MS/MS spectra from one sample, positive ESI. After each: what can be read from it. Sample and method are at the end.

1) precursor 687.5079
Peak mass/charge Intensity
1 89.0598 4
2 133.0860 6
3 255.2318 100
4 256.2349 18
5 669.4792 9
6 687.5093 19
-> Ion formula probably C35H73O12+. Class: Organooxygen compounds. The selected precursor is its M+2 isotope peak. Retention time: 6.9 min.

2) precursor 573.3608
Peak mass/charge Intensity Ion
1 227.2006 1 C14H27O2+
2 242.2813 1
3 255.2306 2 C16H31O2+
4 257.2385 1
5 319.1397 1 C14H23O8+
6 363.1598 3 C14H28NaO9+
7 364.1647 1
8 515.3574 5
9 516.3733 2
10 517.3551 1
11 570.4621 1
12 573.3620 100 precursor
-> Likely formula C28H54O10 ([M+Na]+, ion C28H54NaO10+). A better scan would help confirm this. Retention time: 6.9 min.
Ranked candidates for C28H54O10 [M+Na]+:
CCCCCCCCCCCCCC(=O)OCCOCCOCCOCCOCCOCCOCC(=O)O (in silico) 0.18
something else 0.82

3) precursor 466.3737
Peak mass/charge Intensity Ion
1 255.2319 100 C16H31O2+
2 256.2354 14
3 449.3481 14 C24H49O7+
4 466.3745 4 precursor
-> [M+NH4]+ of C24H48O7; a weak lead is CCCCCCCCCCCCCC(=O)OCCOCCOCCOCCOCCO or something close to it. Class: Fatty Acyls. Retention time: 6.9 min.
Ranked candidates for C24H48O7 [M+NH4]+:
CCCCCCCCCCCCCC(=O)OCCOCCOCCOCCOCCO 0.67
something else 0.33

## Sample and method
Organism or sample type: Homo sapiens
Mass spectrometer: maXis
Study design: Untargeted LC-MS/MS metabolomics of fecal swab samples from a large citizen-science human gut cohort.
Material: feces
Extract: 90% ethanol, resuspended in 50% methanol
Clinical group: unhealthy (not otherwise specified)
Study: AmericanGut3K dataset
Tags: Fecal
